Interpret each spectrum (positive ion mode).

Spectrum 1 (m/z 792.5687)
strong (>30%): 657.5992 656.5930
medium (5-30%): 658.5911 184.0711 [C5H15NO4P+] 146.9821 [C4H4O4P+]
weak (<5%): 737.4910 731.4698 657.4584 607.4744 226.9539 185.0800 146.9626 134.9921 125.0033
Assignment: Likely formula C42H82NO10P ([M+H]+, ion C42H83NO10P+). A better scan would help confirm this. Estimated probability 0.75. It comes off at 672 s.

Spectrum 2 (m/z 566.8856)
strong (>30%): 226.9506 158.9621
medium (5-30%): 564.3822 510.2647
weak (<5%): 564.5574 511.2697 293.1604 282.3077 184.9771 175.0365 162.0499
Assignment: Reads as salt cluster ion (C8O8F12Na5+). Estimated probability 0.86. It comes off at 674 s.

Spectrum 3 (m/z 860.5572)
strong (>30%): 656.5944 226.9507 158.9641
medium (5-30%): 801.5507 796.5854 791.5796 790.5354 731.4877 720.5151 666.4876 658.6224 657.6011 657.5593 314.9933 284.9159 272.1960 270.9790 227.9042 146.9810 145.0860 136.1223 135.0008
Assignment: Tentative composition C43H84NNaO12P+. This ion alone may not settle the call. It comes off at 674 s.

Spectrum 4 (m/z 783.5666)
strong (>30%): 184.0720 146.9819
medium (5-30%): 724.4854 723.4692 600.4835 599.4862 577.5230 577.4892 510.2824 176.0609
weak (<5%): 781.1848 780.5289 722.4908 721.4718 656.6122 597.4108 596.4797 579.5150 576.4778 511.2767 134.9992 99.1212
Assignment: Tentative composition C42H82NNaO8P+. The selected precursor is its M+1 isotope peak. Estimated probability 0.72. It comes off at 675 s.

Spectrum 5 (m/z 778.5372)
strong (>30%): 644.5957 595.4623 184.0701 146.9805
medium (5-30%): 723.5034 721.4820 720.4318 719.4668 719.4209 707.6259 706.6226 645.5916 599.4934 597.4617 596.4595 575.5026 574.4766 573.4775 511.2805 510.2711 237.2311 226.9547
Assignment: The ion is C44H77NO8P+. It comes off at 685 s.

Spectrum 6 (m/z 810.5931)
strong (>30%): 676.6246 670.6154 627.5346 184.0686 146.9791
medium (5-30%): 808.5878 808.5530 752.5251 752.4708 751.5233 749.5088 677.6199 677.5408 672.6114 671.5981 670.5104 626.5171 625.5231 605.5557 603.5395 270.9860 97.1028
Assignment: Tentative composition C46H85NO8P+. It comes off at 685 s.

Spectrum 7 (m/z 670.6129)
strong (>30%): 670.6127 [C44H80NO3+ (precursor)]
weak (<5%): 668.6651 667.5768 312.3030 311.2962 [C20H39O2+] 226.9474
Assignment: Tentative composition C44H80NO3+. A better scan would help confirm this. Estimated probability 0.76. It comes off at 687 s.

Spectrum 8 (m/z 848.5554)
strong (>30%): 644.5968 [C42H78NO3+] 226.9496 [C6H5KO5P+] 158.9626
medium (5-30%): 782.5725 779.5527 [C45H80O8P+] 779.5056 778.5284 723.4860 719.4562 645.5912 595.4376 573.4921 146.9780
weak (<5%): 784.5629 783.5521 780.5458 646.6072 646.2411 645.4810 599.4548 510.2809 227.9601
Assignment: Tentative composition C46H84KNO8P+. This ion alone may not settle the call. Estimated probability 0.55. It comes off at 694 s.

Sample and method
Source given for the study: animalia
Acquired on: maXis
Preparation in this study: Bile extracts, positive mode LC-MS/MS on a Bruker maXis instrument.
Material: bile
Method: positive mode LC-MS/MS, maXis
Title: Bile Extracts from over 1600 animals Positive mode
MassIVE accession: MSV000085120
